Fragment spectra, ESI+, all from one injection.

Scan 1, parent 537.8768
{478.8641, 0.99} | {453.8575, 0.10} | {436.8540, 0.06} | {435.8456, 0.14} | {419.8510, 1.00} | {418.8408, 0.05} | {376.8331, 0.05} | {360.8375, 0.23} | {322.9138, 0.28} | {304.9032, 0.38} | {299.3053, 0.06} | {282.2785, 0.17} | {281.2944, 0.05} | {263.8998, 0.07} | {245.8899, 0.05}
Likely inorganic or metal-containing ion. Retention 81.1 min.

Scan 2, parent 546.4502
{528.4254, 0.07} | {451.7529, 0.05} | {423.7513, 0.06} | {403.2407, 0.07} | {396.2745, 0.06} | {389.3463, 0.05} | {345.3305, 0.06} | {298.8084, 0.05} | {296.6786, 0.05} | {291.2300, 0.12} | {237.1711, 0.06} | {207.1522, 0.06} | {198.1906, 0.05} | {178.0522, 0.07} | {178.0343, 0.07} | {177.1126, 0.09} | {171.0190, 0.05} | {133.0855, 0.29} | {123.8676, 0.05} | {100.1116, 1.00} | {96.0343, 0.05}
Formula candidates: C34H60NO4+ (35% of fragment height). Small ions: 133.0855 C6H13O3+, 100.1116 C6H14N+. Retention 81.0 min.

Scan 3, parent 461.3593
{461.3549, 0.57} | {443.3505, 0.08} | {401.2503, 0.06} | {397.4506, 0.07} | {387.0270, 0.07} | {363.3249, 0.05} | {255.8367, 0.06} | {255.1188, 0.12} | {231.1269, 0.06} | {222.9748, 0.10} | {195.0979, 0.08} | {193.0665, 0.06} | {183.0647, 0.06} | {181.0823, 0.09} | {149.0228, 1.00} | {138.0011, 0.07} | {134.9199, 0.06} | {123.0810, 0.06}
Formula candidates: C29H49O4+ (33% of fragment height). Assuming C29H49O4+: main product ions: 443.3505 C29H47O3+, 363.3249 C24H43O2+, 183.0647 C9H11O4+, 149.0228 C8H5O3+, 123.0810 C8H11O+. Retention 80.3 min.

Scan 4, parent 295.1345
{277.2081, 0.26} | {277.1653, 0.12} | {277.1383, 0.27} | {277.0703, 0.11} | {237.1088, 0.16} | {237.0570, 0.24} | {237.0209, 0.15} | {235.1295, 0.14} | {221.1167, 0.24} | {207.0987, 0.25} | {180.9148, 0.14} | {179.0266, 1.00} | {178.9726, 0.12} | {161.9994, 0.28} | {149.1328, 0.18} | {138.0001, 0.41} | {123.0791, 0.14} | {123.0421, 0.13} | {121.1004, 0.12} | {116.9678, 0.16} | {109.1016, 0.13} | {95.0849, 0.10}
Small ions: 121.1004 C9H13+, 109.1016 C8H13+, 95.0849 C7H11+. Retention 79.4 min.

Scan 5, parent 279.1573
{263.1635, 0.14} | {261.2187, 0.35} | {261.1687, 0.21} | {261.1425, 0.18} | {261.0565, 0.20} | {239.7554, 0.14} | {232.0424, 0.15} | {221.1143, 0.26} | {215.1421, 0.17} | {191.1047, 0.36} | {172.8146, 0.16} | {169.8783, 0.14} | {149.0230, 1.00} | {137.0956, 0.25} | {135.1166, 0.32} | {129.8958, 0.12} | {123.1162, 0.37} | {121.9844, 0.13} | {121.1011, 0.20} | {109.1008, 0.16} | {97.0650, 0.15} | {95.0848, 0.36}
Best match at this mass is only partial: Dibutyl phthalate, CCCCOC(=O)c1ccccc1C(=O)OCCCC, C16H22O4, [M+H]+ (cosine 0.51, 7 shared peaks). Formula candidates: C16H23O4+ (54% of fragment height). Precursor loses CH2O2 + H2O to 215.1421. Small ions: 137.0956 C9H13O+, 135.1166 C10H15+, 123.1162 C9H15+, 121.1011 C9H13+, 109.1008 C8H13+, 97.0650 C6H9O+, 95.0848 C7H11+. Retention 81.0 min.

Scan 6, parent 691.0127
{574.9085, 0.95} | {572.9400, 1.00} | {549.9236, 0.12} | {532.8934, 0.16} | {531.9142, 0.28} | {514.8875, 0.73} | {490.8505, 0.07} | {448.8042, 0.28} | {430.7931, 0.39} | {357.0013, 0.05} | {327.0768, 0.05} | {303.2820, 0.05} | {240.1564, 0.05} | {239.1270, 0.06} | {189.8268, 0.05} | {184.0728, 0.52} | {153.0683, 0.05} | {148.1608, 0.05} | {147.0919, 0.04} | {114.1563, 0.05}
Likely inorganic or metal-containing ion. Retention 79.6 min.

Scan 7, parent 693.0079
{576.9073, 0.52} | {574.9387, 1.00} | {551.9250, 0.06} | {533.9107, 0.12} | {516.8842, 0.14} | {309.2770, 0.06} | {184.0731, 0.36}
Likely inorganic or metal-containing ion. Retention 79.9 min.

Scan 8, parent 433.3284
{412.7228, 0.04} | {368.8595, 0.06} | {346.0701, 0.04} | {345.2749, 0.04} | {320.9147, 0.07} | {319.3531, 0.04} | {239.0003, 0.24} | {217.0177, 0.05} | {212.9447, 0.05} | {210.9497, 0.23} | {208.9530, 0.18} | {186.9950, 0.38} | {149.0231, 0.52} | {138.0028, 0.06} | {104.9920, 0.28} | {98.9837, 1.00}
Tentative composition C27H45O4+. A better scan would help confirm this. Much of the strong signal is not assigned to this ion. Retention 80.6 min.

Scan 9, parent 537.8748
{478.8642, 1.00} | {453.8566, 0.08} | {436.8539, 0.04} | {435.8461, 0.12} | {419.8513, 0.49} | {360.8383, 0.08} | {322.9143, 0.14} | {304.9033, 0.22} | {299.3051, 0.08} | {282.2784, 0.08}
Likely inorganic or metal-containing ion. Retention 80.0 min.

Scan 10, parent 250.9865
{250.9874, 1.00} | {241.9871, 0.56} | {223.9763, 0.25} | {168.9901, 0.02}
Likely inorganic or metal-containing ion. Retention 80.7 min.

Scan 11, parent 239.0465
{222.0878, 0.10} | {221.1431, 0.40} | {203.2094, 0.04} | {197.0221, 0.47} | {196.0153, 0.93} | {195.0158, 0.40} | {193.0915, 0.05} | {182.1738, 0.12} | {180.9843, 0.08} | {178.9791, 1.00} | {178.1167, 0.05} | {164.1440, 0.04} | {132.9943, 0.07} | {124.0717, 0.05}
Likely inorganic or metal-containing ion. A better scan would help confirm this. Retention 81.0 min.

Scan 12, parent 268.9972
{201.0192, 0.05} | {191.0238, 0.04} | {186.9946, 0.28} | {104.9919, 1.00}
Likely salt cluster ion: C6H9O6Na4+. Retention 80.9 min.

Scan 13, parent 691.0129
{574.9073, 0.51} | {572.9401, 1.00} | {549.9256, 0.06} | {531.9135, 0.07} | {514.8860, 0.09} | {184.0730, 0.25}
Likely inorganic or metal-containing ion. Retention 81.1 min.

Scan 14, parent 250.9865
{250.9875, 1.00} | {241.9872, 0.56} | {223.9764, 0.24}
Likely inorganic or metal-containing ion. Retention 79.6 min.

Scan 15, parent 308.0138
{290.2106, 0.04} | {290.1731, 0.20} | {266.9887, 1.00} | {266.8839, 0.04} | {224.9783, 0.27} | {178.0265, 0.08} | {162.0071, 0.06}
Formula candidates: C9H11NO9P+ (49% of fragment height). Retention 80.1 min.

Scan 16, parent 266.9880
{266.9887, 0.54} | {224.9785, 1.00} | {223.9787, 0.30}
Likely inorganic or metal-containing ion. Retention 80.1 min.

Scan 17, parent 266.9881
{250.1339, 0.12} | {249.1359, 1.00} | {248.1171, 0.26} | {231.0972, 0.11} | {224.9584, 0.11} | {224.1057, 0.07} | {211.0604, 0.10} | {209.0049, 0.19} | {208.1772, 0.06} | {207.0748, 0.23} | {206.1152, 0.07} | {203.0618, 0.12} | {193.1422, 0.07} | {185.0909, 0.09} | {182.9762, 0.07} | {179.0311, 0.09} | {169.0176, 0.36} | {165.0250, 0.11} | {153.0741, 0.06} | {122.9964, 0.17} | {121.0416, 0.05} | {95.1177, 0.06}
Likely inorganic or metal-containing ion. A better scan would help confirm this. Retention 81.3 min.

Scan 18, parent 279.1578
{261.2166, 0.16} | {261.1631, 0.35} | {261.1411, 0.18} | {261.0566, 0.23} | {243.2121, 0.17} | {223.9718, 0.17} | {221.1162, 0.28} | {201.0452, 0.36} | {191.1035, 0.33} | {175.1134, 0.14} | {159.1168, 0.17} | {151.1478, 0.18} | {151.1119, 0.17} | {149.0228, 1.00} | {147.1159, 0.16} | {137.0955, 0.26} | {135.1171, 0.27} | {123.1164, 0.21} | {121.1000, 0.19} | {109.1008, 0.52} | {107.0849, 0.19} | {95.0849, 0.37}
Tentatively Dibutyl phthalate, CCCCOC(=O)c1ccccc1C(=O)OCCCC or a related isomer (C16H22O4, [M+H]+). Retention 79.9 min.
Fragment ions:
m/z 95.0849 C7H11+
m/z 107.0849 C8H11+
m/z 109.1008 C8H13+
m/z 121.1000 C9H13+
m/z 123.1164 C9H15+
m/z 135.1171 C10H15+
m/z 137.0955 C9H13O+
m/z 147.1159 C11H15+
m/z 149.0228 C8H5O3+
m/z 151.1119 C10H15O+
m/z 151.1478 C11H19+
m/z 159.1168 C12H15+
m/z 221.1162 C13H17O3+ (C3H6O lost)
Ranked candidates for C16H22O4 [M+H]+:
9% Dibutyl phthalate, CCCCOC(=O)c1ccccc1C(=O)OCCCC
4% Octyl hydrogen phthalate, CCCCCCCCOC(=O)c1ccccc1C(=O)O
87% not listed

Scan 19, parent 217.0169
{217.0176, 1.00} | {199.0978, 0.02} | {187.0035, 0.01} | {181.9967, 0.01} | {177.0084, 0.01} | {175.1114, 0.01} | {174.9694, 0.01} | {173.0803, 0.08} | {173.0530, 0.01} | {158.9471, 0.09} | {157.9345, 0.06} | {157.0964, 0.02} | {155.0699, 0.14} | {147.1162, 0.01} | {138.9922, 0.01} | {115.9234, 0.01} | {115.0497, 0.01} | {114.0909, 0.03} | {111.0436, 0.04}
Small ions: 111.0436 C6H7O2+. Retention 79.3 min.

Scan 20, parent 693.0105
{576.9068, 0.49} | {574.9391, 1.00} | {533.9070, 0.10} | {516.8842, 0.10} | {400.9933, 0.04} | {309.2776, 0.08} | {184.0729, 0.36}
Likely inorganic or metal-containing ion. Retention 81.2 min.

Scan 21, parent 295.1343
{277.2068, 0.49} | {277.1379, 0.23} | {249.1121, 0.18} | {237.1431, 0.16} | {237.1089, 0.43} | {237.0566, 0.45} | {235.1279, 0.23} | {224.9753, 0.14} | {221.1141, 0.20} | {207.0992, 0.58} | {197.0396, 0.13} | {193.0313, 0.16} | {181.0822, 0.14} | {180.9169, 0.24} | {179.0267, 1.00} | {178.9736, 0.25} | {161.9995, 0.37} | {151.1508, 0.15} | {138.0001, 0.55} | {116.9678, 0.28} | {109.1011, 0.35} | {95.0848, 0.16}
Small ions: 109.1011 C8H13+, 95.0848 C7H11+. Retention 80.6 min.

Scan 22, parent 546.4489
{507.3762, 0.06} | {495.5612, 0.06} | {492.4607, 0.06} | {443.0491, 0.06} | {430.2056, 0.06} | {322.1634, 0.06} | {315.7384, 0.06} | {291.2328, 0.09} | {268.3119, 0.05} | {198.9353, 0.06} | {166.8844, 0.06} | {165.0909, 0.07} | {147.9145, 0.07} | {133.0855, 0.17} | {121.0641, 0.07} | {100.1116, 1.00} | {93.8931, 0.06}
Tentative composition C34H60NO4+. A better scan would help confirm this. Retention 79.8 min.
Fragment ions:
m/z 100.1116 C6H14N+
m/z 121.0641 C8H9O+
m/z 165.0909 C10H13O2+

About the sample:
Source: Homo sapiens
Acquired on: LTQ Orbitrap Velos
Time: 3 hours
Treatment: MERS-CoV delta35 mutant infection
Method: lipidomics, positive mode
Material: Calu-3 2B4 cells
Data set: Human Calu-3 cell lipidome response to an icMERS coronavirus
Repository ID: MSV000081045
